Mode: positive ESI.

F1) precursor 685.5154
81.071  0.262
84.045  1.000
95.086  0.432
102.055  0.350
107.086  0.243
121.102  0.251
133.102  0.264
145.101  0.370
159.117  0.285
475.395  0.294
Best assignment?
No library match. Formula candidates: C41H69N2O6+ 0.62. Under C41H69N2O6+: fragment formulas: 475.395 C34H51O+, 159.117 C12H15+, 121.102 C9H13+, 107.086 C8H11+, 102.055 C4H8NO2+, 95.086 C7H11+, 84.045 C4H6NO+, 81.071 C6H9+. RT = 11.8 min

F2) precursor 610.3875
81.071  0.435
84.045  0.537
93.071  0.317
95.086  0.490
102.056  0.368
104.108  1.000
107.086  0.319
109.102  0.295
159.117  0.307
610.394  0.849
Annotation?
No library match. Formula candidates: C33H57NO7P+ 0.68. If right, neutral C33H56NO7P, [M+H]+. Under C33H57NO7P+: fragment formulas: 159.117 C12H15+, 109.102 C8H13+, 107.086 C8H11+, 104.108 C5H14NO+, 102.056 C4H8NO2+, 95.086 C7H11+, 93.071 C7H9+, 84.045 C4H6NO+, 81.071 C6H9+. RT = 10.9 min

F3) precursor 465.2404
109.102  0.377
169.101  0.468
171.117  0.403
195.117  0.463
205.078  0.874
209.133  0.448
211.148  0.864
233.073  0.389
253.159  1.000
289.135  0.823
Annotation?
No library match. Formula: undetermined. Fragments with one fitting formula: 171.117 C13H15+, 169.101 C13H13+, 109.102 C8H13+. RT = 11.0 min

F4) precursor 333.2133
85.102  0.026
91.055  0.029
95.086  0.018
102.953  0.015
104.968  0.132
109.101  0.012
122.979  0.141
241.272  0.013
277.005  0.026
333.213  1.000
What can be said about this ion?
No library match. Formula: undetermined. Fragments with one fitting formula: 109.101 C8H13+, 95.086 C7H11+, 91.055 C7H7+, 85.102 C6H13+. RT = 10.5 min

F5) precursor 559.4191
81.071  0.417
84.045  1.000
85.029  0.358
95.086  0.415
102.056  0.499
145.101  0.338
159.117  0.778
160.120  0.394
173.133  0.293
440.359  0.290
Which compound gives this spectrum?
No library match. Formula: undetermined. Fragments with one fitting formula: 173.133 C13H17+, 159.117 C12H15+, 102.056 C4H8NO2+, 95.086 C7H11+, 85.029 C4H5O2+, 84.045 C4H6NO+, 81.071 C6H9+. RT = 11.2 min

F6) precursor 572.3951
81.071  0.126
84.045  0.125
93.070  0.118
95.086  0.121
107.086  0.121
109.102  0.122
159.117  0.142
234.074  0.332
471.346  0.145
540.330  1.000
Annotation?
Composition C34H54NO6+; not identified further. This scan alone may not settle the call. RT = 10.9 min

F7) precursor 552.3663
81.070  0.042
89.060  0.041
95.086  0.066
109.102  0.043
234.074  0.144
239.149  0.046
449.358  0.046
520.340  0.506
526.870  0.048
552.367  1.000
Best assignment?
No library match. Formula: undetermined. Fragments with one fitting formula: 109.102 C8H13+, 95.086 C7H11+, 89.060 C4H9O2+, 81.070 C6H9+. RT = 11.7 min

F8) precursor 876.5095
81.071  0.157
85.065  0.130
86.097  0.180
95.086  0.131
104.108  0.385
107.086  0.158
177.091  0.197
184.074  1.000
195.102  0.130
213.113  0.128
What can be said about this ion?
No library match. Formula: undetermined. Fragments with one fitting formula: 107.086 C8H11+, 104.108 C5H14NO+, 95.086 C7H11+, 86.097 C5H12N+, 85.065 C5H9O+, 81.071 C6H9+. RT = 10.3 min

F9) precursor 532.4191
81.071  0.235 C6H9+
84.045  0.444 C4H6NO+
85.029  0.171 C4H5O2+
95.086  0.295 C7H11+
102.055  0.230 C4H8NO2+
109.102  0.191 C8H13+
135.117  0.118 C10H15+
413.342  0.121
431.353  0.137
532.421  1.000 precursor
Which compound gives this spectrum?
Tentative composition C27H59NNaO7+. Another ion of the same compound would help confirm this. RT = 11.4 min

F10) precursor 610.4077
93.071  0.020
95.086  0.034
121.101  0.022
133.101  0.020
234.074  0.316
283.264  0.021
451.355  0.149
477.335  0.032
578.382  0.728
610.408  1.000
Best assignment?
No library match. Formula candidates: C30H61NO9P+ 0.69. If right, neutral C30H60NO9P, [M+H]+. Under C30H61NO9P+: fragments: 578.382 C29H57NO8P+, 477.335 C25H50O6P+, 451.355 C24H52O5P+, 234.074 C5H17NO7P+, 95.086 C7H11+. Neutral losses: CH4O to 578.382. RT = 11.5 min

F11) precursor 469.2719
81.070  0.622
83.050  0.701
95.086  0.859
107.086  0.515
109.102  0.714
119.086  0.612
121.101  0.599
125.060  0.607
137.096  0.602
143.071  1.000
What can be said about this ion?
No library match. Formula candidates: C25H42O6P+ 0.43. Fragments with one fitting formula: 143.071 C7H11O3+, 137.096 C9H13O+, 125.060 C7H9O2+, 121.101 C9H13+, 119.086 C9H11+, 109.102 C8H13+, 107.086 C8H11+, 95.086 C7H11+, 83.050 C5H7O+, 81.070 C6H9+. RT = 11.1 min

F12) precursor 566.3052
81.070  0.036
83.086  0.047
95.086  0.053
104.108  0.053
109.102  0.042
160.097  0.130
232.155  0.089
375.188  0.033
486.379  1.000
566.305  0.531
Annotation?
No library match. Formula: undetermined. Fragments with one fitting formula: 104.108 C5H14NO+, 95.086 C7H11+. RT = 11.9 min

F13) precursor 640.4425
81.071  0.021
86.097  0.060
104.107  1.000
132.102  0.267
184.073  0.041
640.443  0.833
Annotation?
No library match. Formula candidates: C35H62NO9+ 0.77. Fragments with one fitting formula: 132.102 C6H14NO2+, 104.107 C5H14NO+, 86.097 C5H12N+. RT = 10.6 min

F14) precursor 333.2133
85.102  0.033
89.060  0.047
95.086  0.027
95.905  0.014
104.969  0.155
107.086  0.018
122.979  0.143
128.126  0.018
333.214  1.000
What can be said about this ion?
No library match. Formula: undetermined. Fragments with one fitting formula: 107.086 C8H11+, 95.086 C7H11+, 89.060 C4H9O2+, 85.102 C6H13+. RT = 11.8 min

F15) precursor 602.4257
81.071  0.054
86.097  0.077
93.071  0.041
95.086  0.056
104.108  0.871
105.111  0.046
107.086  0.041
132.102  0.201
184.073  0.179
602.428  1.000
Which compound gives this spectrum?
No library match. Formula candidates: C32H60NO9+ 0.67. Under C32H60NO9+: assigned ions: 107.086 C8H11+, 95.086 C7H11+, 93.071 C7H9+, 81.071 C6H9+. RT = 10.5 min

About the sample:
Source given for the study: environmental samples
Acquired on: Q Exactive
Preparation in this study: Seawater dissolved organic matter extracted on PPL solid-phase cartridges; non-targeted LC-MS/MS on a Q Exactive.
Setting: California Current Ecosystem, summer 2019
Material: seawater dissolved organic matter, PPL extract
Extract: PPL solid-phase extraction
Project: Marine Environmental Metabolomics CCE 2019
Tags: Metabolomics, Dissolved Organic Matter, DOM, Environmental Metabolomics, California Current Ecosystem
